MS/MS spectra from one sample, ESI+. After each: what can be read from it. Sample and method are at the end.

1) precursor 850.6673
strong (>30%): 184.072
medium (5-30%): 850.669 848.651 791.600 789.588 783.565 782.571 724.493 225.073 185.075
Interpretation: Ion C50H93NO7P+, likely [M+H]+ of C50H92NO7P; structure open. Class: Glycerophospholipids. Retention time: 11.7 min.
Peak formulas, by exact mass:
850.669 precursor
184.072 C5H15NO4P+

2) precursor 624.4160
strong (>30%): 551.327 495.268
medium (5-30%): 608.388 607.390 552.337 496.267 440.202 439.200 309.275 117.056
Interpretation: Ion formula probably C38H59NO4P+. Another ion of the same compound would help confirm this. Retention time: 11.6 min.

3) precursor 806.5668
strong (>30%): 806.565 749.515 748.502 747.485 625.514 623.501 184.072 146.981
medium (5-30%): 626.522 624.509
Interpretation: Likely the lipid PC 38:6 (C46H80NO8P, [M+H]+). This scan alone may not settle the call. Retention time: 11.6 min.
Peak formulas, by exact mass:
806.565 precursor
748.502 C43H73O8P+•
747.485 C43H72O8P+
184.072 C5H15NO4P+

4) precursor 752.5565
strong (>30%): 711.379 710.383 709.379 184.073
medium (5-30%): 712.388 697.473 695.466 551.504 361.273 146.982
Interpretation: Composition C43H79NO7P+; not identified further. Some main peaks are unassigned, so the spectrum may be mixed. Retention time: 11.5 min.

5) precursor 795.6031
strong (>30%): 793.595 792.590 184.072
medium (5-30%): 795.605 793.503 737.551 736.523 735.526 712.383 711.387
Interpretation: A weak lead: PC O-38:5, C46H84NO7P, [M+H]+. The selected precursor is its M+1 isotope peak. Retention time: 11.5 min.

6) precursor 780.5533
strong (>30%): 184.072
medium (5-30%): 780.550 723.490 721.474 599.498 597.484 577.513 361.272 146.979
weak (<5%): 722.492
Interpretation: Ion formula probably C42H80NNaO8P+. Class: Glycerophospholipids. Retention time: 11.9 min.
Peak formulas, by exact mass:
780.550 precursor
723.490 C39H73NaO8P+
721.474 C39H71NaO8P+
361.272 C23H37O3+
146.979 C2H5NaO4P+

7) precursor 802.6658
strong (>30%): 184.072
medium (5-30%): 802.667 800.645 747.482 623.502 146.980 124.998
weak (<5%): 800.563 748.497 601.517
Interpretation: A weak lead: PC O-38:1, C46H92NO7P, [M+H]+. This scan alone may not settle the call. Retention time: 11.6 min.
Peak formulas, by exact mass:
802.667 precursor
184.072 C5H15NO4P+
124.998 C2H6O4P+

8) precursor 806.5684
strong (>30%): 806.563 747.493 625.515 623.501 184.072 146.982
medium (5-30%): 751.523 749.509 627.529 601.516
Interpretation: Ion C46H81NO8P+, likely [M+H]+ of C46H80NO8P; structure open. Class: Glycerophospholipids. Retention time: 11.9 min.
Peak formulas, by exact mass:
806.563 precursor
751.523 C43H76O8P+
749.509 C43H74O8P+
747.493 C43H72O8P+
627.529 C41H71O4+
184.072 C5H15NO4P+
146.982 C4H4O4P+

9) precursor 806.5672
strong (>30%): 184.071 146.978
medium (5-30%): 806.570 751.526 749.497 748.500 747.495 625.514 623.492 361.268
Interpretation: Ion C46H81NO8P+, likely [M+H]+ of C46H80NO8P; structure open. Class: Glycerophospholipids. Retention time: 11.7 min.
Peak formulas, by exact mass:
806.570 precursor
749.497 C42H72NO8P+•
748.500 C43H73O8P+•
747.495 C43H72O8P+
361.268 C23H37O3+
184.071 C5H15NO4P+

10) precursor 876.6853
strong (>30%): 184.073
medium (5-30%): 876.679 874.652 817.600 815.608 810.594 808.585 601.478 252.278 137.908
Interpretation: [M+H]+ of PC O-44:6, C52H94NO7P. This scan alone may not settle the call. Retention time: 11.5 min.
Peak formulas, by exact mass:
876.679 precursor
817.600 C49H86O7P+
184.073 C5H15NO4P+

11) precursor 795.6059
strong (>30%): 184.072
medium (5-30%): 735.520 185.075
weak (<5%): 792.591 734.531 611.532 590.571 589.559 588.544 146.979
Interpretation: Likely the lipid PC O-38:5 (C46H84NO7P, [M+H]+). The selected precursor is its M+1 isotope peak. Retention time: 11.6 min.

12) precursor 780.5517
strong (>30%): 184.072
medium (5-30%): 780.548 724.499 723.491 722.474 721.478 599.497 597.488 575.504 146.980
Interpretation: Ion formula probably C42H80NNaO8P+. Class: Glycerophospholipids. Retention time: 11.9 min.
Peak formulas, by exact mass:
780.548 precursor
723.491 C39H73NaO8P+
146.980 C2H5NaO4P+

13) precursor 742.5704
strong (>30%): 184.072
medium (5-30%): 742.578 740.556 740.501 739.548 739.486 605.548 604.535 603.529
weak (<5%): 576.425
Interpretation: Ion C42H81NO7P+, likely [M+H]+ of C42H80NO7P; structure open. Class: Glycerophospholipids. Retention time: 11.6 min.
Peak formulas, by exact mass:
605.548 C39H73O4+
603.529 C39H71O4+
184.072 C5H15NO4P+

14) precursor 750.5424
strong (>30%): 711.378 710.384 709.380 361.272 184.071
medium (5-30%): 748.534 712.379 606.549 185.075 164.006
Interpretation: Composition C43H77NO7P+; not identified further. Some main peaks are unassigned, so the spectrum may be mixed. Retention time: 11.6 min.

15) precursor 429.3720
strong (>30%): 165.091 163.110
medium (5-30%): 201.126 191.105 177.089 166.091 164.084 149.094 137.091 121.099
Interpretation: Composition C29H49O2+; not identified further. Class: Prenol lipids. Retention time: 11.9 min.
Structure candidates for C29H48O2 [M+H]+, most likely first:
0.26 Cc1c(C)c2c(c(C)c1O)CCC(C)(C=CCC(C)CCCC(C)CCCC(C)C)O2
0.74 not listed
Peak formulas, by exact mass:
201.126 C14H17O+
191.105 C12H15O2+
177.089 C11H13O2+
163.110 C11H15O+
149.094 C10H13O+
121.099 C9H13+

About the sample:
Organism: Homo sapiens
Instrument: maXis
Clinical group: cystic fibrosis
Extract: ethyl acetate and methanol
Method: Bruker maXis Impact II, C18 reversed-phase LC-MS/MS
Material: sputum
Study: Longitudinal CF Sputum Samples
Keywords: Cystic Fibrosis
